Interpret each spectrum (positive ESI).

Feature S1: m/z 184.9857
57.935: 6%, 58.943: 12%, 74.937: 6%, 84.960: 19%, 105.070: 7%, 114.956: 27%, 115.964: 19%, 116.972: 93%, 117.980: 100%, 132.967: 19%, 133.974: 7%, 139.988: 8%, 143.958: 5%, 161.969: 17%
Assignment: Likely inorganic or metal-containing ion. (p = 0.80). Retention time: 201 s.

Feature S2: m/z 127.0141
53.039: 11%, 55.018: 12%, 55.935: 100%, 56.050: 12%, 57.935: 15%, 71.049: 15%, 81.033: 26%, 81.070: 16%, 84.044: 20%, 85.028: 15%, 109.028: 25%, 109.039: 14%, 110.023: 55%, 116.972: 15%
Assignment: Low-mass fragments fit 55.018 C3H3O+. Retention time: 63 s.

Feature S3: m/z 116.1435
70.065: 22%, 72.081: 2% C4H10N+ loss of C3H8, 74.096: 48% C4H12N+ loss of C3H6, 116.143: 100% C7H18N+ precursor
Assignment: Ion C7H18N+, likely [M+H]+ of C7H17N; structure open. (p = 0.88). Retention time: 205 s.

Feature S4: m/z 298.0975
61.011: 6% C2H5S+, 69.070: 3%, 70.065: 11% C4H8N+, 72.081: 3%, 75.026: 3%, 84.081: 22% C5H10N+, 95.060: 4% C5H7N2+, 96.044: 5% C5H6NO+, 116.070: 3%, 125.071: 6% C6H9N2O+ loss of C5H7N3O2S, 126.055: 4%, 136.062: 100% C5H6N5+ protonated adenine, 209.128: 9%, 280.165: 3%
Assignment: [M+H]+ of C11H15N5O3S, probably 5'-methylthioadenosine, CSCC1OC(n2cnc3c(N)ncnc32)C(O)C1O. Class: 5'-deoxyribonucleosides. (p = 0.82). Retention time: 186 s.
Possible structures for C11H15N5O3S [M+H]+ (probability): 5'-methylthioadenosine, CSCC1OC(n2cnc3c(N)ncnc32)C(O)C1O, p=0.82 | something else, p=0.18

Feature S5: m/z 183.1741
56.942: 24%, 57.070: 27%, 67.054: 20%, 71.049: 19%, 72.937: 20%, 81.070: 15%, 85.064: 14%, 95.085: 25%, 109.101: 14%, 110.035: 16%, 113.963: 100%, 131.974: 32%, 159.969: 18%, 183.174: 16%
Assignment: Ion C12H23O+, likely [M+H]+ of C12H22O; structure open. Some main peaks are unassigned, so the spectrum may be mixed. Retention time: 100 s.

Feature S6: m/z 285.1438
55.018: 12% C3H3O+, 58.065: 14% C3H8N+, 70.065: 36% C4H8N+, 71.049: 24% C4H7O+, 84.081: 16% C5H10N+, 98.060: 100% C5H8NO+ loss of C8H13NO4, 116.071: 14% C5H10NO2+ loss of C8H11NO3, 128.081: 17%, 138.055: 14% C7H8NO2+ loss of C6H13NO3, 148.075: 10% C9H10NO+ loss of C4H11NO4, 153.040: 8%, 176.070: 30% C10H10NO2+ loss of C3H11NO3, 180.113: 17%, 235.107: 46% C12H15N2O3+ loss of CH6O2
Assignment: Ion formula probably C13H21N2O5+. Another ion of the same compound would help confirm this. (p = 0.64). Retention time: 87 s.

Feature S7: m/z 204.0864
84.044: 83% C4H6NO+ loss of C4H8O4, 86.060: 30% C4H8NO+ loss of C4H6O4, 88.039: 19% C3H6NO2+ loss of C5H8O3, 98.060: 29% C5H8NO+ loss of C3H6O4, 98.096: 23% C6H12N+ loss of C2H2O5, 102.055: 27% C4H8NO2+ loss of C4H6O3, 112.112: 28%, 126.055: 22% C6H8NO2+ loss of C2H6O3, 130.050: 83% C5H8NO3+ loss of C3H6O2, 138.055: 26% C7H8NO2+ loss of CH6O3, 140.070: 28% C7H10NO2+ loss of CH2O2 + H2O, 144.065: 48% C6H10NO3+ loss of C2H4O2, 148.060: 27% C5H10NO4+ loss of C3H4O, 158.117: 100%
Assignment: Ion formula C8H14NO5+; adduct and structure open. Class: Carboxylic acids and derivatives. (p = 1.00). Retention time: 69 s.

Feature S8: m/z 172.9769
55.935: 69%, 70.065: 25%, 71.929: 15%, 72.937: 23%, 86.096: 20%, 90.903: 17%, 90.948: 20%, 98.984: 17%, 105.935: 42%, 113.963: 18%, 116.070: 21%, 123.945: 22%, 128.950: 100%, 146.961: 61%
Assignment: Likely inorganic or metal-containing ion. (p = 0.80). Retention time: 64 s.

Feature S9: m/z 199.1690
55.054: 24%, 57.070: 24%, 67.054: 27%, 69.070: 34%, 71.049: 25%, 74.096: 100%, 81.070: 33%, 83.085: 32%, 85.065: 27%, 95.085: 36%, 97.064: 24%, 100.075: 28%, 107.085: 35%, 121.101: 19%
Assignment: Low-mass fragments fit 95.085 C7H11+, 85.065 C5H9O+, 83.085 C6H11+, 81.070 C6H9+, 71.049 C4H7O+, 69.070 C5H9+, 67.054 C5H7+, 57.070 C4H9+, 55.054 C4H7+. Retention time: 125 s.

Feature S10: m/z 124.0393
52.082: 1%, 68.049: 3% C4H6N+ loss of C2O2, 79.054: 2%, 80.049: 2% C5H6N+ loss of CO2, 94.028: 2% C5H4NO+ loss of CH2O, 96.044: 18% C5H6NO+ loss of CO, 96.081: 2%, 99.920: 1%, 109.051: 2%, 112.039: 21%, 124.039: 100% C6H6NO2+ precursor
Assignment: Ion C6H6NO2+, likely [M+H]+ of C6H5NO2; structure open. (p = 0.78). Retention time: 163 s.

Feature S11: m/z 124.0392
68.049: 3% C4H6N+ loss of C2O2, 78.922: 1%, 80.049: 4% C5H6N+ loss of CO2, 81.070: 2%, 82.065: 2%, 96.044: 15% C5H6NO+ loss of CO, 96.081: 2%, 97.029: 2% C5H5O2+ loss of HCN, 104.051: 1%, 112.039: 22%, 124.039: 100% C6H6NO2+ precursor
Assignment: Ion C6H6NO2+, likely [M+H]+ of C6H5NO2; structure open. (p = 0.78). Retention time: 124 s.

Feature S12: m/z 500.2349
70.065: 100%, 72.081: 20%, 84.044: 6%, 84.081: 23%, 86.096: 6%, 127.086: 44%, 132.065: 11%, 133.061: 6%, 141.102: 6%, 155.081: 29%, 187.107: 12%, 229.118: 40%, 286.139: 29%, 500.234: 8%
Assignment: Ranked ion formulas (unconfirmed): C21H34N5O9+ 0.12. Low-mass fragments fit 155.081 C7H11N2O2+, 141.102 C7H13N2O+, 132.065 C5H10NO3+, 127.086 C6H11N2O+, 86.096 C5H12N+, 84.081 C5H10N+, 84.044 C4H6NO+, 72.081 C4H10N+, 70.065 C4H8N+. Retention time: 179 s.

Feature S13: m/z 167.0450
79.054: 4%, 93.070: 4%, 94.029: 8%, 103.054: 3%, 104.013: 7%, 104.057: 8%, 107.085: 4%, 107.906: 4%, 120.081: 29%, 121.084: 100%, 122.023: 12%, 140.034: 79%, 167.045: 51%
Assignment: Ion C7H7N2O3+, likely [M+H]+ of C7H6N2O3; structure open. Retention time: 77 s.

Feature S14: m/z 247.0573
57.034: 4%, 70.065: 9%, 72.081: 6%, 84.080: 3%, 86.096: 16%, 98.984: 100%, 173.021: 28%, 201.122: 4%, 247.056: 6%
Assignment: Low-mass fragments fit 86.096 C5H12N+, 72.081 C4H10N+, 70.065 C4H8N+. Retention time: 69 s.

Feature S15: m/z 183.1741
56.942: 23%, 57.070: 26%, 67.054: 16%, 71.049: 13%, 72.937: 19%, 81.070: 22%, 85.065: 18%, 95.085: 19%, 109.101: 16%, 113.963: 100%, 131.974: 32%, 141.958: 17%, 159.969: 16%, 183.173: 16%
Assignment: Ion C12H23O+, likely [M+H]+ of C12H22O; structure open. Some main peaks are unassigned, so the spectrum may be mixed. Retention time: 136 s.

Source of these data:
Source: Mus musculus
Mass spectrometer: Q Exactive
Study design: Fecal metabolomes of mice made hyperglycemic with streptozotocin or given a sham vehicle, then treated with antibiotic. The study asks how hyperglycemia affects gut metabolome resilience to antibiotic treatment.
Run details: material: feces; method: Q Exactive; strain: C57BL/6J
Dataset: Hyperglycemic Gut Antibiotic Resilience
Repository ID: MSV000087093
